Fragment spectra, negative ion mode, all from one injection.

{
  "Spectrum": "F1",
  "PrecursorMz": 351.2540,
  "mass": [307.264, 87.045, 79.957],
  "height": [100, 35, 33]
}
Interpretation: Ion C21H35O4-, likely [M-H]- of C21H36O4; structure open.
Chance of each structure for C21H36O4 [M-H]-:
- 2-(hexadec-7-enyl)-3-itaconic acid, C=C(C(=O)O)C(CCCCCCC=CCCCCCCCC)C(=O)O 0.26
- 2-[(Z)-hexadec-7-enyl]-3-methylbut-2-enedioic acid, CCCCCCCCC=CCCCCCCC(C(=O)O)=C(C)C(=O)O 0.10
- 2-hexadec-4-enyl-3-methylidenebutanedioic acid, C=C(C(=O)O)C(CCCC=CCCCCCCCCCCC)C(=O)O 0.06
- other 0.58
Peaks:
- 87.045: C4H7O2-
- 307.264: C20H35O2- (loss of CO2)

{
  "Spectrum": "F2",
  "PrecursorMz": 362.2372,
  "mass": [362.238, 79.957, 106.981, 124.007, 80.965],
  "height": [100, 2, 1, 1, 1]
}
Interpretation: [M-H]- of C18H37NO4S; probably Tau-C16:0, CCCCCCCCCCCCCCCC(=O)NCCS(=O)(=O)O or a near isomer. Class: Fatty Acyls.
Chance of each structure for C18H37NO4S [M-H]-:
- Tau-C16:0, CCCCCCCCCCCCCCCC(=O)NCCS(=O)(=O)O 0.81
- other 0.19
Peaks:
- 80.965: HO3S-
- 106.981: C2H3O3S-
- 124.007: C2H6NO3S-
- 362.238: precursor

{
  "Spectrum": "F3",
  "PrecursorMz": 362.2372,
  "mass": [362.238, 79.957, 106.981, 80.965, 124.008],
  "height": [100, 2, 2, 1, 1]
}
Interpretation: [M-H]- of C18H37NO4S; probably Tau-C16:0, CCCCCCCCCCCCCCCC(=O)NCCS(=O)(=O)O or a near isomer. Class: Fatty Acyls.
Chance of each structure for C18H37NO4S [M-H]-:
- Tau-C16:0, CCCCCCCCCCCCCCCC(=O)NCCS(=O)(=O)O 0.81
- other 0.19
Peaks:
- 80.965: HO3S-
- 106.981: C2H3O3S-
- 124.008: C2H6NO3S-
- 362.238: precursor

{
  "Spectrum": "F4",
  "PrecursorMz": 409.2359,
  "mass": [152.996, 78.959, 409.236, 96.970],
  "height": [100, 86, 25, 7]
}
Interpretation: Probably LPA 16:0, C19H39O7P, as [M-H]-.
Peaks:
- 78.959: O3P-
- 96.970: H2O4P-
- 152.996: C3H6O5P-
- 409.236: precursor

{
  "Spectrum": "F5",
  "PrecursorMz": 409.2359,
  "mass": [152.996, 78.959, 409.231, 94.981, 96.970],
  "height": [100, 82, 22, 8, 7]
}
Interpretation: Probably LPA 16:0, C19H39O7P, as [M-H]-.
Peaks:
- 78.959: O3P-
- 96.970: H2O4P-
- 152.996: C3H6O5P-

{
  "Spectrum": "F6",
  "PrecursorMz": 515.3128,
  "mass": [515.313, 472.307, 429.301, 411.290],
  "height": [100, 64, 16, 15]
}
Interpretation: Best ion formula, uncertain: C29H43N2O6-.
Peaks:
- 411.290: C27H39O3-
- 429.301: C27H41O4- (loss of C2H2N2O2)
- 472.307: C28H42NO5- (loss of HNCO)
- 515.313: precursor

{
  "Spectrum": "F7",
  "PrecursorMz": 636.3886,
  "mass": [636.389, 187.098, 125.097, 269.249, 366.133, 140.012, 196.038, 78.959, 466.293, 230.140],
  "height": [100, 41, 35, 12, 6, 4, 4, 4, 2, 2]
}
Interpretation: A weak lead: PE 26:1;O2, C31H60NO10P, [M-H]-.
Peaks:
- 78.959: O3P-
- 125.097: C8H13O-
- 140.012: C2H7NO4P-
- 187.098: C9H15O4-
- 196.038: C5H11NO5P-
- 230.140: C11H20NO4-
- 269.249: C17H33O2-
- 366.133: C14H25NO8P-
- 466.293: C22H45NO7P-
- 636.389: precursor

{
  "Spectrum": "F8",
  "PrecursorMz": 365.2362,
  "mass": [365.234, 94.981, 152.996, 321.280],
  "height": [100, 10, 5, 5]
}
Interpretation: Best ion formula, uncertain: C21H33O5-.

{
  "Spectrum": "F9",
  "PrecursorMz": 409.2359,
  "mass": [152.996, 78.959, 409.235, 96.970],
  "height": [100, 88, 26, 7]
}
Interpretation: Probably LPA 16:0, C19H39O7P, as [M-H]-.
Peaks:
- 78.959: O3P-
- 96.970: H2O4P-
- 152.996: C3H6O5P-
- 409.235: precursor

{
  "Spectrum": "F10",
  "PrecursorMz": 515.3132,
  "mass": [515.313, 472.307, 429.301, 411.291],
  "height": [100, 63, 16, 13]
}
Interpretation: Best ion formula, uncertain: C29H43N2O6-.
Peaks:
- 411.291: C27H39O3-
- 429.301: C27H41O4- (loss of C2H2N2O2)
- 472.307: C28H42NO5- (loss of HNCO)
- 515.313: precursor

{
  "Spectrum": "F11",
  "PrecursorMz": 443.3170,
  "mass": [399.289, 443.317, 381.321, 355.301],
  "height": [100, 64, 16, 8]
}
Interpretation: Composition C28H43O4-; not identified further.

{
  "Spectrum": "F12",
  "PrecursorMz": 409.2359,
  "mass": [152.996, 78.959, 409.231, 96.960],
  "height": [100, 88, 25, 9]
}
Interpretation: Probably LPA 16:0, C19H39O7P, as [M-H]-.
Peaks:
- 78.959: O3P-
- 152.996: C3H6O5P-

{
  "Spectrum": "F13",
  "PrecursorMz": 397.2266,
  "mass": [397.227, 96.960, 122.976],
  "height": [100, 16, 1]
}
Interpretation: [M-H]- of C18H38O7S; a weak lead is 2-[2-(2-dodecoxyethoxy)ethoxy]ethyl hydrogen sulfate, CCCCCCCCCCCCOCCOCCOCCOS(=O)(=O)O or something close to it. Class: Organic sulfuric acids and derivatives.
Chance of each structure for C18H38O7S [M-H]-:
- 2-[2-(2-dodecoxyethoxy)ethoxy]ethyl hydrogen sulfate, CCCCCCCCCCCCOCCOCCOCCOS(=O)(=O)O 0.54
- other 0.46
Peaks:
- 96.960: HO4S-
- 122.976: C2H3O4S-
- 397.227: precursor

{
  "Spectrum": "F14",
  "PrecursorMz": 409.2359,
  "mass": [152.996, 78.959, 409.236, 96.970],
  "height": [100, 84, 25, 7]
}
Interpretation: Probably LPA 16:0, C19H39O7P, as [M-H]-.
Peaks:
- 78.959: O3P-
- 96.970: H2O4P-
- 152.996: C3H6O5P-
- 409.236: precursor

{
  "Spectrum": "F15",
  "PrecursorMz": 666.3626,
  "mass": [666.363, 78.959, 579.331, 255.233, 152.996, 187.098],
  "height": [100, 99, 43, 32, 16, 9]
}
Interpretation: Probably PS 25:1;O2, C31H58NO12P, as [M-H]-.
Peaks:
- 78.959: O3P-
- 152.996: C3H6O5P-
- 187.098: C9H15O4-
- 255.233: C16H31O2-
- 579.331: C28H52O10P- (loss of C3H5NO2)
- 666.363: precursor

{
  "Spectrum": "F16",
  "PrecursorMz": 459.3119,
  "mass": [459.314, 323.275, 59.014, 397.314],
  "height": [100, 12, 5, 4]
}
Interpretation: Best ion formula, uncertain: C28H43O5-.
Peaks:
- 59.014: C2H3O2-
- 323.275: C24H35-
- 459.314: precursor

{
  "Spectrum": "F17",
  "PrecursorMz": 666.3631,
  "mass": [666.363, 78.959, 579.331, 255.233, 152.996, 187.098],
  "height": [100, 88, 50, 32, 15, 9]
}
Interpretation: Probably PS 25:1;O2, C31H58NO12P, as [M-H]-.
Peaks:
- 78.959: O3P-
- 152.996: C3H6O5P-
- 187.098: C9H15O4-
- 255.233: C16H31O2-
- 579.331: C28H52O10P- (loss of C3H5NO2)
- 666.363: precursor

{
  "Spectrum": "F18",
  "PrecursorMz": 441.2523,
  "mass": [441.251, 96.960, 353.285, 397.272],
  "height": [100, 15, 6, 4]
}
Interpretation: [M-H]- of C20H42O8S; a weak lead is CCCCCCCCCCCCOCCOCCOCCOCCOS(=O)(=O)O or something close to it. Class: Organic sulfuric acids and derivatives. A better scan would help confirm this.
Chance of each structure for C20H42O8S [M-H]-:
- CCCCCCCCCCCCOCCOCCOCCOCCOS(=O)(=O)O 0.53
- other 0.47
Peaks:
- 96.960: HO4S-
- 441.251: precursor

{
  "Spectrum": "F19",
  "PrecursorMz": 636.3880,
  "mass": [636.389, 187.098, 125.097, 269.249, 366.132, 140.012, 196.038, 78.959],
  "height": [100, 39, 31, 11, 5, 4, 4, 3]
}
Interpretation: A weak lead: PE 26:1;O2, C31H60NO10P, [M-H]-.
Peaks:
- 78.959: O3P-
- 125.097: C8H13O-
- 140.012: C2H7NO4P-
- 187.098: C9H15O4-
- 196.038: C5H11NO5P-
- 269.249: C17H33O2-
- 366.132: C14H25NO8P-
- 636.389: precursor
